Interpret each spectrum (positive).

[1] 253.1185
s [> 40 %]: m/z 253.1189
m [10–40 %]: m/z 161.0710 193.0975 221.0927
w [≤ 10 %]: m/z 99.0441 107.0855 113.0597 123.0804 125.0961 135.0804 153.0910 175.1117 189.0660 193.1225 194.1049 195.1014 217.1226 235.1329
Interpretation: Likely formula C12H16N2O4 ([M+H]+, ion C12H17N2O4+). tR 341 s.
Peak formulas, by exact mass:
  99.0441 C5H7O2+
  107.0855 C8H11+
  113.0597 C6H9O2+
  125.0961 C8H13O+
  135.0804 C9H11O+
  153.0910 C9H13O2+
  161.0710 C9H9N2O+ (C3H8O3 lost)
  189.0660 C10H9N2O2+ (C2H8O2 lost)
  193.0975 C10H13N2O2+ (C2H4O2 lost)
  194.1049 C10H14N2O2+•
  195.1014 C11H15O3+ (CH2N2O lost)
  221.0927 C11H13N2O3+ (CH4O lost)
  253.1189 precursor

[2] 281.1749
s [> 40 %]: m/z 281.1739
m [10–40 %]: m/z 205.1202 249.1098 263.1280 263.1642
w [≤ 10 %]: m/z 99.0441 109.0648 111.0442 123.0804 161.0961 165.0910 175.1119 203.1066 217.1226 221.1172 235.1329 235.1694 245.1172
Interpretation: Likely formula C16H24O4 ([M+H]+, ion C16H25O4+). tR 343 s.
Peak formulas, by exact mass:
  99.0441 C5H7O2+
  109.0648 C7H9O+
  111.0442 C6H7O2+
  161.0961 C11H13O+
  165.0910 C10H13O2+
  175.1119 C12H15O+
  203.1066 C13H15O2+ (C3H10O2 lost)
  217.1226 C14H17O2+ (C2H8O2 lost)
  221.1172 C13H17O3+ (C3H8O lost)
  235.1329 C14H19O3+ (C2H6O lost)
  235.1694 C15H23O2+ (CH2O2 lost)
  263.1642 C16H23O3+ (H2O lost)
  281.1739 precursor

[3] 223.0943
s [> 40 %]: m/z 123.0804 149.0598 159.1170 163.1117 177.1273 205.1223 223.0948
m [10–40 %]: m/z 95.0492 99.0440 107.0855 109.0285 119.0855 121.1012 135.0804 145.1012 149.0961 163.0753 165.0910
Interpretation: Likely formula C10H16O4 ([M+Na]+, ion C10H16NaO4+). tR 350 s.
Peak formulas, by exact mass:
  95.0492 C6H7O+
  99.0440 C5H7O2+
  107.0855 C8H11+
  109.0285 C6H5O2+
  119.0855 C9H11+
  135.0804 C9H11O+ (CH5NaO3 lost)
  149.0598 C9H9O2+ (CH7NaO2 lost)
  149.0961 C10H13O+ (H3NaO3 lost)
  163.0753 C10H11O2+ (H5NaO2 lost)
  165.0910 C10H13O2+ (H3NaO2 lost)
  223.0948 precursor

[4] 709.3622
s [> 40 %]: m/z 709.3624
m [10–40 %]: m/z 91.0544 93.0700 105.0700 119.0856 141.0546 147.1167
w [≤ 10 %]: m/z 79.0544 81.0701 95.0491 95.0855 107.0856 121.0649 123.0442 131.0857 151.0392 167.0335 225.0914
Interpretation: Tentative formulas, best first: C37H57O11S+, score 0.59. Top candidate: [M+H]+ of C37H56O11S. Under C37H57O11S+: fragment formulas: 225.0914 C15H13O2+, 167.0335 C8H7O4+, 151.0392 C8H7O3+, 147.1167 C11H15+, 141.0546 C7H9O3+, 131.0857 C10H11+, 123.0442 C7H7O2+, 121.0649 C8H9O+, 119.0856 C9H11+, 107.0856 C8H11+, 105.0700 C8H9+, 95.0855 C7H11+, 95.0491 C6H7O+, 93.0700 C7H9+, 91.0544 C7H7+, 81.0701 C6H9+, 79.0544 C6H7+. tR 350 s.

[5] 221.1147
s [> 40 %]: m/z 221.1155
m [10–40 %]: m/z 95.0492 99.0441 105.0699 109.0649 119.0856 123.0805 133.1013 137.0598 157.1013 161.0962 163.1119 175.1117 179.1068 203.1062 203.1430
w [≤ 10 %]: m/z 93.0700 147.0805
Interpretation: Likely formula C11H18O3 ([M+Na]+, ion C11H18NaO3+). This scan alone may not settle the call. tR 351 s.
Peak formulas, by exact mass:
  93.0700 C7H9+
  95.0492 C6H7O+
  99.0441 C5H7O2+
  105.0699 C8H9+
  109.0649 C7H9O+
  119.0856 C9H11+
  137.0598 C8H9O2+ (C3H9NaO lost)
  147.0805 C10H11O+ (CH7NaO2 lost)
  161.0962 C11H13O+ (H5NaO2 lost)
  163.1119 C11H15O+ (H3NaO2 lost)
  179.1068 C11H15O2+ (H3NaO lost)
  221.1155 precursor

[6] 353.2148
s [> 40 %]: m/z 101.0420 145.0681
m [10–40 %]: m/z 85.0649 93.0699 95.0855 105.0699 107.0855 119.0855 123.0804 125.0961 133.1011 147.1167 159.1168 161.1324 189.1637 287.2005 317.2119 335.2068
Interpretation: Tentative formulas, best first: C20H33O3S+, score 0.72. Under C20H33O3S+: peaks explained: 317.2119 C20H29O3+, 287.2005 C19H27O2+, 189.1637 C14H21+, 161.1324 C12H17+, 159.1168 C12H15+, 147.1167 C11H15+, 145.0681 C7H13OS+, 125.0961 C8H13O+, 119.0855 C9H11+, 107.0855 C8H11+, 105.0699 C8H9+, 101.0420 C5H9S+, 95.0855 C7H11+, 93.0699 C7H9+, 85.0649 C5H9O+. tR 356 s.

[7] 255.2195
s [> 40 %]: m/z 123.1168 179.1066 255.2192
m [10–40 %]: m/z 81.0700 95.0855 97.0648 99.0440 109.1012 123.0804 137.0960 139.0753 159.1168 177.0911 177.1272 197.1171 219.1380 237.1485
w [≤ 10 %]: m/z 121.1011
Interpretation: No annotation. tR 367 s.

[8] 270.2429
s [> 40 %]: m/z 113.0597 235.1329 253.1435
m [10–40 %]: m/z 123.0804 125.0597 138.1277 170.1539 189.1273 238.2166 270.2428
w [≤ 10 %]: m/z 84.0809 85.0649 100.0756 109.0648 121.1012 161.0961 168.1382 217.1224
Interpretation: Best ion formula, uncertain: C16H32NO2+. tR 368 s.
Peak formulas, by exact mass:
  85.0649 C5H9O+
  109.0648 C7H9O+
  113.0597 C6H9O2+
  125.0597 C7H9O2+
  138.1277 C9H16N+
  168.1382 C10H18NO+
  170.1539 C10H20NO+
  238.2166 C15H28NO+ (CH4O lost)
  270.2428 precursor

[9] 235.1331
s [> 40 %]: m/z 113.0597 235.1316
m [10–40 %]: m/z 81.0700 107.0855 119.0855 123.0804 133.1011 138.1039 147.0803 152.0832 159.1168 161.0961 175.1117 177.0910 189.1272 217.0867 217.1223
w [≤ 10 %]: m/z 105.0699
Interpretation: The ion is C14H19O3+. This scan alone may not settle the call. tR 370 s.
Peak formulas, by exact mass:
  81.0700 C6H9+
  105.0699 C8H9+
  107.0855 C8H11+
  113.0597 C6H9O2+
  119.0855 C9H11+
  147.0803 C10H11O+ (C4H8O2 lost)
  152.0832 C9H12O2+•
  159.1168 C12H15+ (C2H4O3 lost)
  161.0961 C11H13O+ (C3H6O2 lost)
  175.1117 C12H15O+ (C2H4O2 lost)
  177.0910 C11H13O2+ (C3H6O lost)
  189.1272 C13H17O+ (CH2O2 lost)
  217.1223 C14H17O2+ (H2O lost)
  235.1316 precursor

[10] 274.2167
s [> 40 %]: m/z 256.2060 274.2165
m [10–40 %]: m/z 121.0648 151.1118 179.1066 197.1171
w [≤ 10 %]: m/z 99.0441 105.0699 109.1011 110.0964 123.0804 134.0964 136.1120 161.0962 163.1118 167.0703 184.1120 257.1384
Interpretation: Likely formula C18H27NO ([M+H]+, ion C18H28NO+). tR 370 s.
Peak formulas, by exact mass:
  105.0699 C8H9+
  109.1011 C8H13+
  110.0964 C7H12N+
  121.0648 C8H9O+
  134.0964 C9H12N+
  136.1120 C9H14N+
  151.1118 C10H15O+
  161.0962 C11H13O+
  163.1118 C11H15O+
  256.2060 C18H26N+ (H2O lost)
  274.2165 precursor

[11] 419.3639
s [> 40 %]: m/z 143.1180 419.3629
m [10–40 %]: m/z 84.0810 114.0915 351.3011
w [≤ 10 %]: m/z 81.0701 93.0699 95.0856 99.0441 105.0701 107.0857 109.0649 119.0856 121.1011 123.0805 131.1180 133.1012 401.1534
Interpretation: Likely formula C26H46N2O2 ([M+H]+, ion C26H47N2O2+). tR 373 s.
Peak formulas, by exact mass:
  81.0701 C6H9+
  84.0810 C5H10N+
  93.0699 C7H9+
  95.0856 C7H11+
  99.0441 C5H7O2+
  105.0701 C8H9+
  107.0857 C8H11+
  109.0649 C7H9O+
  114.0915 C6H12NO+
  119.0856 C9H11+
  131.1180 C6H15N2O+
  143.1180 C7H15N2O+
  351.3011 C21H39N2O2+ (C5H8 lost)
  419.3629 precursor

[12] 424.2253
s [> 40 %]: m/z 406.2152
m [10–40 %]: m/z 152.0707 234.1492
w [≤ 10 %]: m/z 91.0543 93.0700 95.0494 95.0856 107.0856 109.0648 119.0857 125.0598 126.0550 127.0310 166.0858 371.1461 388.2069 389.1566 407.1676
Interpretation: Likely formula C23H34ClNO4 ([M+H]+, ion C23H35ClNO4+). This scan alone may not settle the call. tR 376 s.
Peak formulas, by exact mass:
  91.0543 C7H7+
  93.0700 C7H9+
  95.0494 C6H7O+
  95.0856 C7H11+
  107.0856 C8H11+
  119.0857 C9H11+
  125.0598 C7H9O2+
  126.0550 C6H8NO2+
  152.0707 C8H10NO2+
  166.0858 C9H12NO2+
  234.1492 C14H20NO2+
  406.2152 C23H33ClNO3+ (H2O lost)

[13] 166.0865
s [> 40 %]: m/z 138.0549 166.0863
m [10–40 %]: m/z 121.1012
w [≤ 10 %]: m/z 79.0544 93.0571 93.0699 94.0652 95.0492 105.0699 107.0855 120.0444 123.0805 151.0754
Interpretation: [M+H]+ of C9H11NO2; best candidate, uncertain: benzocaine, CCOC(=O)c1ccc(N)cc1. tR 381 s.
Peak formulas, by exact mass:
  94.0652 C6H8N+ (C3H4O2 lost)
  105.0699 C8H9+ (CH3NO2 lost)
  138.0549 C7H8NO2+ (C2H4 lost)
  166.0863 precursor
Chance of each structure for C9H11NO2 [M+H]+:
  benzocaine, CCOC(=O)c1ccc(N)cc1: 0.64
  Ethyl 3-aminobenzoate, CCOC(=O)c1cccc(N)c1: 0.10
  something else: 0.26

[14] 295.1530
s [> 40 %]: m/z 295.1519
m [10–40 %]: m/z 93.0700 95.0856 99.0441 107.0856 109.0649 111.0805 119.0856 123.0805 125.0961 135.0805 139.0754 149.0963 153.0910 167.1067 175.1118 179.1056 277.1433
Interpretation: Losses from the precursor: H2O to 277.1433. Fragments with one fitting formula: 167.1067 C10H15O2+, 153.0910 C9H13O2+, 149.0963 C10H13O+, 139.0754 C8H11O2+, 135.0805 C9H11O+, 125.0961 C8H13O+, 119.0856 C9H11+, 111.0805 C7H11O+, 109.0649 C7H9O+, 107.0856 C8H11+, 99.0441 C5H7O2+, 95.0856 C7H11+, 93.0700 C7H9+. tR 388 s.

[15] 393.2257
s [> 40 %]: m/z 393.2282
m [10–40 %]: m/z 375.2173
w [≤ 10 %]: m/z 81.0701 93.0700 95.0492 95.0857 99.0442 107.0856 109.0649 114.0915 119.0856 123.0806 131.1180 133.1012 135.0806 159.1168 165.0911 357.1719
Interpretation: Fragments with one fitting formula: 165.0911 C10H13O2+, 159.1168 C12H15+, 135.0806 C9H11O+, 131.1180 C6H15N2O+, 119.0856 C9H11+, 114.0915 C6H12NO+, 109.0649 C7H9O+, 107.0856 C8H11+, 99.0442 C5H7O2+, 95.0857 C7H11+, 95.0492 C6H7O+, 93.0700 C7H9+, 81.0701 C6H9+. tR 392 s.

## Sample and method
Source given for the study: environmental samples
Acquired on: Q Exactive
Preparation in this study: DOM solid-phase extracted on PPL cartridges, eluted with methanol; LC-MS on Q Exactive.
Setting: water depth 2 m
Material: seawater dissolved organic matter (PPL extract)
Extract: PPL solid-phase extraction, methanol
Study: DOM - Patagonia Fjord
Keywords: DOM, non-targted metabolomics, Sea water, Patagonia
